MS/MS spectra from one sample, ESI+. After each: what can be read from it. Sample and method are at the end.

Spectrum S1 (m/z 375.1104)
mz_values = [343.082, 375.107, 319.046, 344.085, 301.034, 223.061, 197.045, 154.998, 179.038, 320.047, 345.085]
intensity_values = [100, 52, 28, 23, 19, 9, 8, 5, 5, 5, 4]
assignment = ["C18H15O7+", "precursor", "C15H11O8+", "", "C15H9O7+", "C11H11O5+", "C9H9O5+", "", "", "", ""]
Assignment: The ion is C19H19O8+. Class: Organooxygen compounds. (p = 0.99). RT 431 s.

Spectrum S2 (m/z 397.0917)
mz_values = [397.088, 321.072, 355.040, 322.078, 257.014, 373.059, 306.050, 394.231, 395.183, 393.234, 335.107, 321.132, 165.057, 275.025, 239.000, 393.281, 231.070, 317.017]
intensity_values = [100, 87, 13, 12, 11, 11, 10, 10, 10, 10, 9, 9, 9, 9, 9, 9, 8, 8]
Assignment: Ion formula probably C19H18NaO8+. This scan alone may not settle the call. RT 431 s.

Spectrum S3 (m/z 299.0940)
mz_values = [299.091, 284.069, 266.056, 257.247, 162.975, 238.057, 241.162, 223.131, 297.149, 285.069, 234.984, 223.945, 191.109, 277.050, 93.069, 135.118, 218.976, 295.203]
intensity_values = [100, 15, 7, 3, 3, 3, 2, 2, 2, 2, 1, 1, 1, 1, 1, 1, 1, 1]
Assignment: The ion is C17H15O5+. RT 436 s.

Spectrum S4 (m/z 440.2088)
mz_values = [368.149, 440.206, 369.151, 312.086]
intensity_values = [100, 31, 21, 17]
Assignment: Candidate ion formulas, none certain: C17H34N3O8S+, score 0.16. RT 439 s.

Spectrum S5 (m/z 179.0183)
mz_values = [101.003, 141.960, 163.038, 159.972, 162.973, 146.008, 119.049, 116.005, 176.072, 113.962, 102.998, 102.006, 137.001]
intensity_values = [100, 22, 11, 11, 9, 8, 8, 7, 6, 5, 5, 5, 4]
assignment = ["C2H6NaOS+", "", "", "", "", "", "", "", "", "", "", "", ""]
Assignment: The ion is C4H12NaO2S2+. This scan alone may not settle the call. (p = 0.91). RT 439 s.

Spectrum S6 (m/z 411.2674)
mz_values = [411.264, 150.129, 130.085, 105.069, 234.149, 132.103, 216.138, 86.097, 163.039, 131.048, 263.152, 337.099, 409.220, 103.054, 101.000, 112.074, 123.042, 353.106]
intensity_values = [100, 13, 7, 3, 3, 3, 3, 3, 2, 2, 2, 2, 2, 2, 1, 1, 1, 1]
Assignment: Fragments with one fitting formula: 150.129 C10H16N+, 103.054 C8H7+, 86.097 C5H12N+. Possible markers: 86.097 (leucine or isoleucine immonium). RT 440 s.

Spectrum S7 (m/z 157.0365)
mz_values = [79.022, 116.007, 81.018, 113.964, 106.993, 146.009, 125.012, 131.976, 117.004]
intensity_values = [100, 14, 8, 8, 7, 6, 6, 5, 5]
assignment = ["C2H7OS+", "", "", "", "", "", "", "", ""]
Assignment: The ion is C4H13O2S2+. This scan alone may not settle the call. (p = 0.95). RT 445 s.

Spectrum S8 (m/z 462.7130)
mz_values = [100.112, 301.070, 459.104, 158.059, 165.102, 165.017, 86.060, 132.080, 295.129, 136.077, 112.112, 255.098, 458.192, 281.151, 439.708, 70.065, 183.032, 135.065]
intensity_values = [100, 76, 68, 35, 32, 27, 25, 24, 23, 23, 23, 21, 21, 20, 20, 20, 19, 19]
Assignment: Fragments with one fitting formula: 136.077 C8H10NO+, 132.080 C9H10N+, 112.112 C7H14N+, 100.112 C6H14N+, 86.060 C4H8NO+, 70.065 C4H8N+. Possible markers: 136.077 (tyrosine immonium), 70.065 (proline immonium). RT 449 s.

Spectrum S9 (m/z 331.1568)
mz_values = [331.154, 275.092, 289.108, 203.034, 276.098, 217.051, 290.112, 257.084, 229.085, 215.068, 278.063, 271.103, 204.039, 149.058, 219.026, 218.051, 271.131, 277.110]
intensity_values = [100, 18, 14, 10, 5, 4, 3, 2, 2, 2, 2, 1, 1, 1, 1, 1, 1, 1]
assignment = ["precursor", "C15H15O5+", "C16H17O5+", "C11H7O4+", "", "C12H9O4+", "", "", "", "", "", "", "", "", "", "", "", ""]
Assignment: Ion C19H23O5+, likely [M+H]+ of C19H22O5; structure open. This scan alone may not settle the call. (p = 0.74). RT 451 s.
Structure candidates for C19H22O5 [M+H]+, most likely first: 0.13 COc1cc(CCCOC(=O)CCc2ccc(O)cc2)ccc1O | 0.87 none of these

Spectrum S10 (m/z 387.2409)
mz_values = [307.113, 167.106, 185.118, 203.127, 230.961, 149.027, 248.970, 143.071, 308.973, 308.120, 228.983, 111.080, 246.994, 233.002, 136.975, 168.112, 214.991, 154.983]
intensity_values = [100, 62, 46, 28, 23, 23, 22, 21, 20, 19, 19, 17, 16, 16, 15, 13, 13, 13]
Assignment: The ion is C20H35O7+. Some main peaks are unassigned, so the spectrum may be mixed. RT 454 s.

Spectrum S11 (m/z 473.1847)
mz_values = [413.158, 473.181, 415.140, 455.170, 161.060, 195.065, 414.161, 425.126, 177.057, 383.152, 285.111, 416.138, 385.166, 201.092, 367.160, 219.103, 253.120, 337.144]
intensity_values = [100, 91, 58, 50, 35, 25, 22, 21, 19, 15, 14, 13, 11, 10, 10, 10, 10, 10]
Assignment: Losses from the precursor: H2O to 455.170. RT 455 s.

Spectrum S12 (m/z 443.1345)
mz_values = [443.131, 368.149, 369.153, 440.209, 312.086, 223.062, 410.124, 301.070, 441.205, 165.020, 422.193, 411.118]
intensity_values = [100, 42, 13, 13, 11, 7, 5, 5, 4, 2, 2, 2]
assignment = ["precursor", "", "", "", "C14H16O8+•", "", "", "", "", "", "", ""]
Assignment: Tentatively COC(=O)c1cc(OC)cc(OC)c1C(=O)c1coc(CC(C)OC)c(OC)c1=O (C21H24O9, [M+Na]+). Another ion of the same compound would help confirm this. (p = 0.56). RT 456 s.

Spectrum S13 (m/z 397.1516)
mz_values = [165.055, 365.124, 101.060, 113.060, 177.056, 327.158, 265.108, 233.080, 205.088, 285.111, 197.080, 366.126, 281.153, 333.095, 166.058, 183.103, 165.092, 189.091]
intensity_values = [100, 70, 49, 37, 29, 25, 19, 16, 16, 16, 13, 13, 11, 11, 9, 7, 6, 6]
assignment = ["C9H9O3+", "C18H21O8+", "C5H9O2+", "C6H9O2+", "C10H9O3+", "", "C14H17O5+", "C13H13O4+", "", "", "", "", "", "", "", "", "C10H13O2+", "C12H13O2+"]
Assignment: Ion formula probably C19H25O9+. (p = 0.59). RT 457 s.

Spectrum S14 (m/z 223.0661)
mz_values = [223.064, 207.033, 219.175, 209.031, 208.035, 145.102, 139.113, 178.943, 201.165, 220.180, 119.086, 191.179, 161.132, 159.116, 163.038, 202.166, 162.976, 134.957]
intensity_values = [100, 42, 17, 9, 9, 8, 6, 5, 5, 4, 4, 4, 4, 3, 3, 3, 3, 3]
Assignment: Reads as metal adduct ion. (p = 0.77). RT 458 s.

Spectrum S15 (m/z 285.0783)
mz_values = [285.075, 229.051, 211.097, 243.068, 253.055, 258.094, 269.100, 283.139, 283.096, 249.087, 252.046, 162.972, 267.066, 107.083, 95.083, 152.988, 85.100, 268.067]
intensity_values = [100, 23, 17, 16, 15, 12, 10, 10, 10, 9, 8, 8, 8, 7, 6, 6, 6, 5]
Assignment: Ion formula probably C16H13O5+. This scan alone may not settle the call. RT 459 s.

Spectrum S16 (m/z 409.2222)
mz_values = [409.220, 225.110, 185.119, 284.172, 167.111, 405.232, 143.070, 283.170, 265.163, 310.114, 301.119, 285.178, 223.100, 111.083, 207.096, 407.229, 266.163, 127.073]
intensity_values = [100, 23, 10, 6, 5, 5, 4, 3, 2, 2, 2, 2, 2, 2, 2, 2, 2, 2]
assignment = ["precursor", "C10H18NaO4+", "", "", "", "", "C7H11O3+", "C19H23O2+", "", "", "", "", "", "", "", "", "", "C5H12NaO2+"]
Assignment: Ion formula probably C20H34NaO7+. Another ion of the same compound would help confirm this. (p = 0.76). RT 460 s.

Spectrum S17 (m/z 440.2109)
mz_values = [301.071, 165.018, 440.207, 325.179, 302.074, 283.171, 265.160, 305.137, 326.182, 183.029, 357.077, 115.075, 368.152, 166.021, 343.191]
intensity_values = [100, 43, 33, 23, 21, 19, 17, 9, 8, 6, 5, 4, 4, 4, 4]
assignment = ["C16H13O6+", "C8H5O4+", "precursor", "C21H25O3+", "", "C19H23O2+", "C19H21O+", "", "", "C8H7O5+", "", "C6H11O2+", "C21H22NO5+", "", "C21H27O4+"]
Assignment: Ion formula probably C25H30NO6+. (p = 0.67). RT 461 s.

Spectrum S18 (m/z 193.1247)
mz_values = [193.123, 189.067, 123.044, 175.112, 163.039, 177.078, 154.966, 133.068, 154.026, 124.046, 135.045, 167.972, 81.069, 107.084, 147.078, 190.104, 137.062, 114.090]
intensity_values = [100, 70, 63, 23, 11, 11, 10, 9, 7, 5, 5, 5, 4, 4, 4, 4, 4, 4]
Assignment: Ion formula probably C12H17O2+. RT 463 s.

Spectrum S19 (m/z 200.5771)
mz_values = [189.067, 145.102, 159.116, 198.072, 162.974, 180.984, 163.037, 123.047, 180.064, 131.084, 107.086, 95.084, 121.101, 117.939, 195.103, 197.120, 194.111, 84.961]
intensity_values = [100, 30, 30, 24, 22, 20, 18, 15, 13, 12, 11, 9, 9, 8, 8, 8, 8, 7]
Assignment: No confident match or formula. RT 463 s.

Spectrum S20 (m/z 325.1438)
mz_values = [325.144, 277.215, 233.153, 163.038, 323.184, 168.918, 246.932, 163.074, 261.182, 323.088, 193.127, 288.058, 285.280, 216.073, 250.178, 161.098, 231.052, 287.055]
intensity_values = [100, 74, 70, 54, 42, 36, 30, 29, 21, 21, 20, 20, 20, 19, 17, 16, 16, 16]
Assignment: Ion formula probably C18H22NaO4+. Another ion of the same compound would help confirm this. Some main peaks are unassigned, so the spectrum may be mixed. RT 464 s.

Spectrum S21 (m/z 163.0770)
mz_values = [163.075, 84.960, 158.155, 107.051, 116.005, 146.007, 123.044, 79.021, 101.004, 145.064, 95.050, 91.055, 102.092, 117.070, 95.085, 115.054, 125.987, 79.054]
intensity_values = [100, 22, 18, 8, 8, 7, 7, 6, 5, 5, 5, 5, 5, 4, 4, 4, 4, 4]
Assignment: Ion C10H11O2+, likely [M+H]+ of C10H10O2; structure open. RT 466 s.

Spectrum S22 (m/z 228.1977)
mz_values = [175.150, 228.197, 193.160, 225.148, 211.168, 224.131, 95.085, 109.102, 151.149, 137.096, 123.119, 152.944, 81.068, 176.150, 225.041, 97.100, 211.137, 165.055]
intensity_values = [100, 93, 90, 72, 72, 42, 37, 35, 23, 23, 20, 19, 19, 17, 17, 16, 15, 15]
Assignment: The ion is C13H26NO2+. Some main peaks are unassigned, so the spectrum may be mixed. RT 467 s.

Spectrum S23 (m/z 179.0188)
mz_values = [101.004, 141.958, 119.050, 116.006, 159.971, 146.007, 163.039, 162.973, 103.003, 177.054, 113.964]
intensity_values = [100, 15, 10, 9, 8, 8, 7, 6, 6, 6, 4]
assignment = ["C2H6NaOS+", "", "", "", "", "", "", "", "", "", ""]
Assignment: The ion is C4H12NaO2S2+. This scan alone may not settle the call. (p = 0.91). RT 468 s.

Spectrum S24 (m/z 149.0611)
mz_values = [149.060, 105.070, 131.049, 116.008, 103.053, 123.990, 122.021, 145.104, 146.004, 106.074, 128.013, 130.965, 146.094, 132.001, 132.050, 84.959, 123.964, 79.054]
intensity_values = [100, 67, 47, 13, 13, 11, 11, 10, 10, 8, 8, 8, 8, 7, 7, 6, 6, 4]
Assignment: Ion C9H9O2+, likely [M+H]+ of C9H8O2; structure open. RT 471 s.

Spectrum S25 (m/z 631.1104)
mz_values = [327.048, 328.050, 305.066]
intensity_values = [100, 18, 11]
assignment = ["C15H12NaO7+", "", "C15H13O7+"]
Assignment: Ion formula probably C30H24NaO14+. (p = 0.76). RT 472 s.

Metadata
Acquired on: Maxis II HD Bruker q-TOF
Method: filtering window 10 Da
Material: NIH natural products library plate 15
Dataset: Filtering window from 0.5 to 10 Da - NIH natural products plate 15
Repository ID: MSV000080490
